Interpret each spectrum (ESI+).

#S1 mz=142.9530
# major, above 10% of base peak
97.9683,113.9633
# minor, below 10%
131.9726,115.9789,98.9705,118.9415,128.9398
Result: Reads as inorganic or metal-containing ion. Confidence 0.80. Elutes at 70 s.

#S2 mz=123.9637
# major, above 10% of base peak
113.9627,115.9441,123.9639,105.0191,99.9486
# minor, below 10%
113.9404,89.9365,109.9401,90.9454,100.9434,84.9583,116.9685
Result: Reads as inorganic or metal-containing ion. Confidence 0.80. Elutes at 76 s.

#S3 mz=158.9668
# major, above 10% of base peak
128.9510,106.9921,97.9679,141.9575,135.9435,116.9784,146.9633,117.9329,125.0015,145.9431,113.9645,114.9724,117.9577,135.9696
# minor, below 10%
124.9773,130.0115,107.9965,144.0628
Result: Reads as inorganic or metal-containing ion. Confidence 0.80. Elutes at 77 s.

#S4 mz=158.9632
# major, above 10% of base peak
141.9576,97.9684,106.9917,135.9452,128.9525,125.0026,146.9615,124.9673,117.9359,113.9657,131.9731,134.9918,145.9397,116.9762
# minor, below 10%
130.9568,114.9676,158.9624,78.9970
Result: Reads as inorganic or metal-containing ion. Confidence 0.80. Elutes at 80 s.

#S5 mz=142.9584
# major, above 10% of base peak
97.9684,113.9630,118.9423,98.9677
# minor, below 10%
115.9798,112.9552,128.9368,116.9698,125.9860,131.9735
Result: Reads as inorganic or metal-containing ion. Confidence 0.80. Elutes at 90 s.

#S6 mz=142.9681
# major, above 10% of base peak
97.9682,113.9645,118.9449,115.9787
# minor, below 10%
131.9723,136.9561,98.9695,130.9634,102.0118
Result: Reads as inorganic or metal-containing ion. Confidence 0.80. Elutes at 100 s.

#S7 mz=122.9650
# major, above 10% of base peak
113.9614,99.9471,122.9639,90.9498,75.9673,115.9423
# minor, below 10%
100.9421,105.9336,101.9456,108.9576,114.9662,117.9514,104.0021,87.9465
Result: Reads as inorganic or metal-containing ion. Confidence 0.80. Elutes at 103 s.

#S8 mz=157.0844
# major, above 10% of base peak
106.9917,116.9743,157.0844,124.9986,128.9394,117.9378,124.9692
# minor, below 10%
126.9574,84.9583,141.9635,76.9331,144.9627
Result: Ion formula probably C6H14NaO3+. This spectrum alone may not be enough to confirm it. Some main peaks are unassigned, so the spectrum may be mixed. Elutes at 117 s.

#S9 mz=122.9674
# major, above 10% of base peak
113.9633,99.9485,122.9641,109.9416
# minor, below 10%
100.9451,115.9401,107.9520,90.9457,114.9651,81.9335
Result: Reads as inorganic or metal-containing ion. Confidence 0.80. Elutes at 127 s.

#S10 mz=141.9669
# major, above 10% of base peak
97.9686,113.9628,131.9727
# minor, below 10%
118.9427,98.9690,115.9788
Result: Reads as inorganic or metal-containing ion. Confidence 0.80. Elutes at 134 s.

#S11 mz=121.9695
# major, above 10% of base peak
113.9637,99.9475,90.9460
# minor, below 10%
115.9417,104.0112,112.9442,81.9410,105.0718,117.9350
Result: Reads as inorganic or metal-containing ion. Confidence 0.80. Elutes at 138 s.

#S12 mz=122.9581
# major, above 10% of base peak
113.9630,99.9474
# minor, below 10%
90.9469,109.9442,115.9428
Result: Reads as inorganic or metal-containing ion. Confidence 0.80. Elutes at 146 s.

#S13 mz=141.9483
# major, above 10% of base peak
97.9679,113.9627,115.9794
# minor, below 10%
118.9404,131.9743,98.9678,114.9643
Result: Reads as inorganic or metal-containing ion. Confidence 0.80. Elutes at 150 s.

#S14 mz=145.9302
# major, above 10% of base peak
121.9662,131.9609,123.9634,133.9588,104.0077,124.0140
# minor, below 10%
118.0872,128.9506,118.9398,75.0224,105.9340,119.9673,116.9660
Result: Reads as inorganic or metal-containing ion. Confidence 0.80. Elutes at 150 s.

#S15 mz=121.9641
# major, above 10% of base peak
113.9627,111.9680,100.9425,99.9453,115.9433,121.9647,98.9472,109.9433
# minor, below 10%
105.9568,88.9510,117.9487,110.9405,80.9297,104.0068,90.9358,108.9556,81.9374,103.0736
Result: Reads as inorganic or metal-containing ion. Confidence 0.80. Elutes at 154 s.

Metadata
Instrument: maXis
Study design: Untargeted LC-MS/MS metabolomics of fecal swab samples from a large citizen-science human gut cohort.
Run type: blank
Study: AmericanGut3K dataset
